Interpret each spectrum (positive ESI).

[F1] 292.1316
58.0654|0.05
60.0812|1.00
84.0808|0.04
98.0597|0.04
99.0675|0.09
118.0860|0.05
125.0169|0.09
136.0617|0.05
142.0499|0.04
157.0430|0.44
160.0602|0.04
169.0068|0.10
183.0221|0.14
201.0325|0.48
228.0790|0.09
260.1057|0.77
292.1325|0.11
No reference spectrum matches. Tentative formulas, best first: C11H22N3O4S+ (65% of fragment height). Losses from the precursor: CH4O to 260.1057. Fragments with one fitting formula: 118.0860 C5H12NO2+, 60.0812 C3H10N+. Elutes at 20 s.

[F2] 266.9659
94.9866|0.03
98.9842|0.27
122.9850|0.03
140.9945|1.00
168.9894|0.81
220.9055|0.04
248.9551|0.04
Likely 2,3-Bisphosphoglyceric acid, O=C(O)C(COP(=O)(O)O)OP(=O)(O)O (C3H8O10P2, [M+H]+). Estimated probability 0.77. Elutes at 251 s.
Peak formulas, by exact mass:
- 98.9842 = H4O4P+
- 140.9945 = C2H6O5P+
- 168.9894 = C3H6O6P+ (H3PO4 lost)
- 248.9551 = C3H7O9P2+ (H2O lost)
Candidates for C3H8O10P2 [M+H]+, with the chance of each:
- 2,3-Bisphosphoglyceric acid, O=C(O)C(COP(=O)(O)O)OP(=O)(O)O 0.77
- 1,3-Bisphosphoglyceric acid, O=C(OP(=O)(O)O)C(O)COP(=O)(O)O 0.09
- (1,2-dihydroxy-3-oxo-3-phosphonooxypropyl)phosphonic acid, O=C(OP(=O)(O)O)C(O)C(O)P(=O)(O)O 0.03
- none of these 0.11

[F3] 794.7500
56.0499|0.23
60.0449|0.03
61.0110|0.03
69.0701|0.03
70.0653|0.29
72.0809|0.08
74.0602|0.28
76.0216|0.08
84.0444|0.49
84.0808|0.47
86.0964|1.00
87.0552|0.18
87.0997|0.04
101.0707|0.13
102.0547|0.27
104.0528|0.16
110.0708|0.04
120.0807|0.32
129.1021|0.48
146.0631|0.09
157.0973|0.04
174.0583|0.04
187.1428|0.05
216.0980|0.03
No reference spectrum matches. No formula scored well. Fragments with one fitting formula: 129.1021 C6H13N2O+, 120.0807 C8H10N+, 102.0547 C4H8NO2+, 101.0707 C4H9N2O+, 87.0552 C3H7N2O+, 86.0964 C5H12N+, 84.0808 C5H10N+, 84.0444 C4H6NO+, 74.0602 C3H8NO+, 72.0809 C4H10N+, 70.0653 C4H8N+, 56.0499 C3H6N+. Commonly read as 120.0807 (phenylalanine immonium), 86.0964 (leucine or isoleucine immonium), 84.0808 (lysine or pipecolate immonium), though other structures fit. Elutes at 252 s.

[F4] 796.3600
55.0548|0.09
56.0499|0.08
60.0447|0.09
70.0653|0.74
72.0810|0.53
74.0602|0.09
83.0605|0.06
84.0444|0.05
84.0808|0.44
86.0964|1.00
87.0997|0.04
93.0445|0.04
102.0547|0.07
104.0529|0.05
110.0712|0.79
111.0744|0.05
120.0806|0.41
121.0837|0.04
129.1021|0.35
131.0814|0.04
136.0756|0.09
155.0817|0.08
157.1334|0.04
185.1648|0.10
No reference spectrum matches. No formula scored well. Fragments with one fitting formula: 155.0817 C7H11N2O2+, 136.0756 C8H10NO+, 129.1021 C6H13N2O+, 120.0806 C8H10N+, 110.0712 C5H8N3+, 102.0547 C4H8NO2+, 86.0964 C5H12N+, 84.0808 C5H10N+, 84.0444 C4H6NO+, 83.0605 C4H7N2+, 74.0602 C3H8NO+, 72.0810 C4H10N+, 70.0653 C4H8N+, 60.0447 C2H6NO+, 56.0499 C3H6N+. Commonly read as 120.0806 (phenylalanine immonium), 110.0712 (histidine immonium), 86.0964 (leucine or isoleucine immonium), though other structures fit. Elutes at 263 s.

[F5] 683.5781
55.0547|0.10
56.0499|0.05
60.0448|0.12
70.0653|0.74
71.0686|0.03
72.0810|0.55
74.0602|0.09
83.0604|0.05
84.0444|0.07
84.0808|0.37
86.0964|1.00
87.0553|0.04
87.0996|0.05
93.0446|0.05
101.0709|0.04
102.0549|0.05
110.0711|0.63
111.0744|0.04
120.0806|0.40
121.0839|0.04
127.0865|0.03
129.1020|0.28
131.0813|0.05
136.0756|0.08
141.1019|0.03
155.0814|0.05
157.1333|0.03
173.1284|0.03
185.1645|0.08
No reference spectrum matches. No formula scored well. Fragments with one fitting formula: 136.0756 C8H10NO+, 129.1020 C6H13N2O+, 120.0806 C8H10N+, 110.0711 C5H8N3+, 102.0549 C4H8NO2+, 93.0446 C5H5N2+, 86.0964 C5H12N+, 84.0808 C5H10N+, 84.0444 C4H6NO+, 83.0604 C4H7N2+, 74.0602 C3H8NO+, 72.0810 C4H10N+, 70.0653 C4H8N+, 60.0448 C2H6NO+, 56.0499 C3H6N+, 55.0547 C4H7+. Commonly read as 120.0806 (phenylalanine immonium), 110.0711 (histidine immonium), 86.0964 (leucine or isoleucine immonium), though other structures fit. Elutes at 265 s.

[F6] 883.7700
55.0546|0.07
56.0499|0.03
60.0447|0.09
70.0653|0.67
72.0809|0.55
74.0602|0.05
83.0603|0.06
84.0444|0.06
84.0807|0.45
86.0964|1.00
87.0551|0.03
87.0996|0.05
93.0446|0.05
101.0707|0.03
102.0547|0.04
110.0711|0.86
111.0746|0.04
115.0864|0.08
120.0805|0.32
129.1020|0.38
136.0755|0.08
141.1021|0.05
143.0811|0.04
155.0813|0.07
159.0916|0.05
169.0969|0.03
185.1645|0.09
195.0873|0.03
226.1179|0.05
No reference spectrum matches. No formula scored well. Fragments with one fitting formula: 159.0916 C10H11N2+, 155.0813 C7H11N2O2+, 136.0755 C8H10NO+, 129.1020 C6H13N2O+, 120.0805 C8H10N+, 115.0864 C5H11N2O+, 110.0711 C5H8N3+, 93.0446 C5H5N2+, 86.0964 C5H12N+, 84.0807 C5H10N+, 84.0444 C4H6NO+, 83.0603 C4H7N2+, 74.0602 C3H8NO+, 72.0809 C4H10N+, 70.0653 C4H8N+, 60.0447 C2H6NO+, 55.0546 C4H7+. Commonly read as 120.0805 (phenylalanine immonium), 110.0711 (histidine immonium), 86.0964 (leucine or isoleucine immonium), though other structures fit. Elutes at 266 s.

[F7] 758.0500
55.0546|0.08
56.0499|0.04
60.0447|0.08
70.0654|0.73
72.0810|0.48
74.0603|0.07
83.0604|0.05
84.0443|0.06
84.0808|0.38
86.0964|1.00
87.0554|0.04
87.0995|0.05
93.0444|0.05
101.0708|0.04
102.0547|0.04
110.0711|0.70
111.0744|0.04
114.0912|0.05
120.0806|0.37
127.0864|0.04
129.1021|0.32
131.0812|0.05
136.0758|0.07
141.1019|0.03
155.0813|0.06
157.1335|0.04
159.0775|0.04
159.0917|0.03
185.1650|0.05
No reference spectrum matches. No formula scored well. Fragments with one fitting formula: 155.0813 C7H11N2O2+, 136.0758 C8H10NO+, 129.1021 C6H13N2O+, 120.0806 C8H10N+, 110.0711 C5H8N3+, 93.0444 C5H5N2+, 86.0964 C5H12N+, 84.0808 C5H10N+, 84.0443 C4H6NO+, 83.0604 C4H7N2+, 74.0603 C3H8NO+, 72.0810 C4H10N+, 70.0654 C4H8N+, 60.0447 C2H6NO+, 55.0546 C4H7+. Commonly read as 120.0806 (phenylalanine immonium), 110.0711 (histidine immonium), 86.0964 (leucine or isoleucine immonium), though other structures fit. Elutes at 267 s.

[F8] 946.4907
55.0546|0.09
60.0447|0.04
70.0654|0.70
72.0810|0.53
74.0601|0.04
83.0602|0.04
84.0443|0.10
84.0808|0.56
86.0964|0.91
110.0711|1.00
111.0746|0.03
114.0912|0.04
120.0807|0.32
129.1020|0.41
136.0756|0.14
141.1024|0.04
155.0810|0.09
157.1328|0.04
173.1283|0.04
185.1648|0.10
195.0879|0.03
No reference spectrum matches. No formula scored well. Fragments with one fitting formula: 155.0810 C7H11N2O2+, 136.0756 C8H10NO+, 129.1020 C6H13N2O+, 120.0807 C8H10N+, 110.0711 C5H8N3+, 86.0964 C5H12N+, 84.0808 C5H10N+, 84.0443 C4H6NO+, 72.0810 C4H10N+, 70.0654 C4H8N+, 55.0546 C4H7+. Commonly read as 120.0807 (phenylalanine immonium), 110.0711 (histidine immonium), 86.0964 (leucine or isoleucine immonium), though other structures fit. Elutes at 267 s.

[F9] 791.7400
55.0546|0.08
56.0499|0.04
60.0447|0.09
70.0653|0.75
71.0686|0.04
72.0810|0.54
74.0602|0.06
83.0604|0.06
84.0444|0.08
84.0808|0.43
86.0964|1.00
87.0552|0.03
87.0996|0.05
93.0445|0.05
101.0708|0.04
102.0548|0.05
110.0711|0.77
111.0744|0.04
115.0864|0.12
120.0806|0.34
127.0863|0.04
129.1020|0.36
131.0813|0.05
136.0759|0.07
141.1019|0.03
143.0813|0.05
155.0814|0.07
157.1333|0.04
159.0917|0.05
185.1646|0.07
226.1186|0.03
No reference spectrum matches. No formula scored well. Fragments with one fitting formula: 155.0814 C7H11N2O2+, 143.0813 C6H11N2O2+, 136.0759 C8H10NO+, 129.1020 C6H13N2O+, 120.0806 C8H10N+, 115.0864 C5H11N2O+, 110.0711 C5H8N3+, 102.0548 C4H8NO2+, 86.0964 C5H12N+, 84.0808 C5H10N+, 84.0444 C4H6NO+, 83.0604 C4H7N2+, 74.0602 C3H8NO+, 72.0810 C4H10N+, 70.0653 C4H8N+, 60.0447 C2H6NO+, 55.0546 C4H7+. Commonly read as 120.0806 (phenylalanine immonium), 110.0711 (histidine immonium), 86.0964 (leucine or isoleucine immonium), though other structures fit. Elutes at 267 s.

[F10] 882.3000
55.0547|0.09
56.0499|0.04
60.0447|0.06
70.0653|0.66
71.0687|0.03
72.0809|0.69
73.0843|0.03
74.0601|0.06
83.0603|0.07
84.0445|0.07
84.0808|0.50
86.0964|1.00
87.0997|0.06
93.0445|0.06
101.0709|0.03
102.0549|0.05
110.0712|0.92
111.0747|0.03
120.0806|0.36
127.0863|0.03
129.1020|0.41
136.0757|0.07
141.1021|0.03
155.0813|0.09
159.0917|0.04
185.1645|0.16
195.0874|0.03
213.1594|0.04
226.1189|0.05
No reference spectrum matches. No formula scored well. Fragments with one fitting formula: 155.0813 C7H11N2O2+, 136.0757 C8H10NO+, 129.1020 C6H13N2O+, 120.0806 C8H10N+, 110.0712 C5H8N3+, 93.0445 C5H5N2+, 86.0964 C5H12N+, 84.0808 C5H10N+, 84.0445 C4H6NO+, 83.0603 C4H7N2+, 74.0601 C3H8NO+, 72.0809 C4H10N+, 70.0653 C4H8N+, 60.0447 C2H6NO+, 55.0547 C4H7+. Commonly read as 120.0806 (phenylalanine immonium), 110.0712 (histidine immonium), 86.0964 (leucine or isoleucine immonium), though other structures fit. Elutes at 272 s.

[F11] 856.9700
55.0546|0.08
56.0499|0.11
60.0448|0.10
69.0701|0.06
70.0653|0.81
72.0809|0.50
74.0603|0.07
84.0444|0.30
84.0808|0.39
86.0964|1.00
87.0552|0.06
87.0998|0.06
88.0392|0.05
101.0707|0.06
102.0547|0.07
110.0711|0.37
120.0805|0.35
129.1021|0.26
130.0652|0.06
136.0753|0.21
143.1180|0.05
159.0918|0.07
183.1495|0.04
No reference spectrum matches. No formula scored well. Fragments with one fitting formula: 159.0918 C10H11N2+, 143.1180 C7H15N2O+, 136.0753 C8H10NO+, 130.0652 C9H8N+, 129.1021 C6H13N2O+, 120.0805 C8H10N+, 110.0711 C5H8N3+, 102.0547 C4H8NO2+, 101.0707 C4H9N2O+, 87.0552 C3H7N2O+, 86.0964 C5H12N+, 84.0808 C5H10N+, 84.0444 C4H6NO+, 74.0603 C3H8NO+, 72.0809 C4H10N+, 70.0653 C4H8N+, 69.0701 C5H9+, 56.0499 C3H6N+, 55.0546 C4H7+. Commonly read as 136.0753 (tyrosine immonium), 120.0805 (phenylalanine immonium), 110.0711 (histidine immonium), though other structures fit. Elutes at 280 s.

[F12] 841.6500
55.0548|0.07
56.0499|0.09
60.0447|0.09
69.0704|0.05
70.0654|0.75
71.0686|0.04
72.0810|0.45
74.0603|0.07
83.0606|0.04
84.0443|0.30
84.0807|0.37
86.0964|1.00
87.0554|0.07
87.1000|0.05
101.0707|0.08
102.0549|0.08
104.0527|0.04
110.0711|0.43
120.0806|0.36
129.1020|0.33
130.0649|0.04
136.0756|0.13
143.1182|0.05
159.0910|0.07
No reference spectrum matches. No formula scored well. Fragments with one fitting formula: 159.0910 C10H11N2+, 136.0756 C8H10NO+, 129.1020 C6H13N2O+, 120.0806 C8H10N+, 110.0711 C5H8N3+, 102.0549 C4H8NO2+, 101.0707 C4H9N2O+, 87.0554 C3H7N2O+, 86.0964 C5H12N+, 84.0807 C5H10N+, 84.0443 C4H6NO+, 74.0603 C3H8NO+, 72.0810 C4H10N+, 70.0654 C4H8N+, 60.0447 C2H6NO+, 56.0499 C3H6N+. Commonly read as 120.0806 (phenylalanine immonium), 110.0711 (histidine immonium), 86.0964 (leucine or isoleucine immonium), though other structures fit. Elutes at 280 s.

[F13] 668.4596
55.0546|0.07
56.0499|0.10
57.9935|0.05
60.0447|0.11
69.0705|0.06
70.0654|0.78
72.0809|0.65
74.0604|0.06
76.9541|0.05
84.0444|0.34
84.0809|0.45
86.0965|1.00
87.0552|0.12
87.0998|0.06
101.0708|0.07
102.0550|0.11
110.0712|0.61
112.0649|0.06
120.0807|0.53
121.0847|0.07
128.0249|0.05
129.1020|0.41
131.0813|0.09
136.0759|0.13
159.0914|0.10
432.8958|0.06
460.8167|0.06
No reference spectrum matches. No formula scored well. Fragments with one fitting formula: 159.0914 C10H11N2+, 136.0759 C8H10NO+, 131.0813 C5H11N2O2+, 129.1020 C6H13N2O+, 120.0807 C8H10N+, 110.0712 C5H8N3+, 102.0550 C4H8NO2+, 101.0708 C4H9N2O+, 87.0552 C3H7N2O+, 86.0965 C5H12N+, 84.0809 C5H10N+, 84.0444 C4H6NO+, 74.0604 C3H8NO+, 72.0809 C4H10N+, 70.0654 C4H8N+, 60.0447 C2H6NO+, 56.0499 C3H6N+, 55.0546 C4H7+. Commonly read as 120.0807 (phenylalanine immonium), 110.0712 (histidine immonium), 86.0965 (leucine or isoleucine immonium), though other structures fit. Elutes at 281 s.

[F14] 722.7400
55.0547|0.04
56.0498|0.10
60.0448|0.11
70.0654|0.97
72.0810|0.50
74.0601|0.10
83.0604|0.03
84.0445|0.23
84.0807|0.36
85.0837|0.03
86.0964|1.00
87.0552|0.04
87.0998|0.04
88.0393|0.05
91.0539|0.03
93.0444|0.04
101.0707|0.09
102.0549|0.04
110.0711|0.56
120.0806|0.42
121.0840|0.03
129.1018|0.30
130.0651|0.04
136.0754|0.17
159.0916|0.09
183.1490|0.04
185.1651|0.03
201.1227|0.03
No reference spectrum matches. No formula scored well. Fragments with one fitting formula: 159.0916 C10H11N2+, 136.0754 C8H10NO+, 129.1018 C6H13N2O+, 120.0806 C8H10N+, 110.0711 C5H8N3+, 101.0707 C4H9N2O+, 86.0964 C5H12N+, 84.0807 C5H10N+, 84.0445 C4H6NO+, 74.0601 C3H8NO+, 72.0810 C4H10N+, 70.0654 C4H8N+, 60.0448 C2H6NO+, 56.0498 C3H6N+. Commonly read as 136.0754 (tyrosine immonium), 120.0806 (phenylalanine immonium), 110.0711 (histidine immonium), though other structures fit. Elutes at 282 s.

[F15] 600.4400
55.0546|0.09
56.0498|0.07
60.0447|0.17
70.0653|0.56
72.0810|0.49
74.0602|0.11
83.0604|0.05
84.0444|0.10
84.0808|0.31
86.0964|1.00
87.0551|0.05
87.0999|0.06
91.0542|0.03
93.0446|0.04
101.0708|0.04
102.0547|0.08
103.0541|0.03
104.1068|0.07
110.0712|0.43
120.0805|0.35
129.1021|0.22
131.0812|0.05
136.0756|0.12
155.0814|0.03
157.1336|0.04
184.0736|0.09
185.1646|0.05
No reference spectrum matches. No formula scored well. Fragments with one fitting formula: 136.0756 C8H10NO+, 129.1021 C6H13N2O+, 120.0805 C8H10N+, 110.0712 C5H8N3+, 104.1068 C5H14NO+, 102.0547 C4H8NO2+, 87.0551 C3H7N2O+, 86.0964 C5H12N+, 84.0808 C5H10N+, 84.0444 C4H6NO+, 74.0602 C3H8NO+, 72.0810 C4H10N+, 70.0653 C4H8N+, 60.0447 C2H6NO+, 56.0498 C3H6N+, 55.0546 C4H7+. Commonly read as 120.0805 (phenylalanine immonium), 110.0712 (histidine immonium), 84.0808 (lysine or pipecolate immonium), though other structures fit. Elutes at 284 s.

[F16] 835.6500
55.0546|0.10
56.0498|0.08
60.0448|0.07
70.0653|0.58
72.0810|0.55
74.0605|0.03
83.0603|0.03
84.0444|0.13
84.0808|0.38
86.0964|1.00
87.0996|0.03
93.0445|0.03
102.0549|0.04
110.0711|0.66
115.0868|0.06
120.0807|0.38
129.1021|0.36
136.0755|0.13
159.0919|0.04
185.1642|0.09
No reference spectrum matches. No formula scored well. Fragments with one fitting formula: 136.0755 C8H10NO+, 129.1021 C6H13N2O+, 120.0807 C8H10N+, 115.0868 C5H11N2O+, 110.0711 C5H8N3+, 86.0964 C5H12N+, 84.0808 C5H10N+, 84.0444 C4H6NO+, 72.0810 C4H10N+, 70.0653 C4H8N+, 60.0448 C2H6NO+, 56.0498 C3H6N+, 55.0546 C4H7+. Commonly read as 120.0807 (phenylalanine immonium), 110.0711 (histidine immonium), 86.0964 (leucine or isoleucine immonium), though other structures fit. Elutes at 292 s.

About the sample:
Organism: Mus musculus
Acquired on: Q Exactive
Preparation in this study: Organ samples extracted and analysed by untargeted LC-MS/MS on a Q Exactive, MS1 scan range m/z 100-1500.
Sex: female
Data set: ABX 3D Mouse Plates 22-28
Tags: 3DMouse
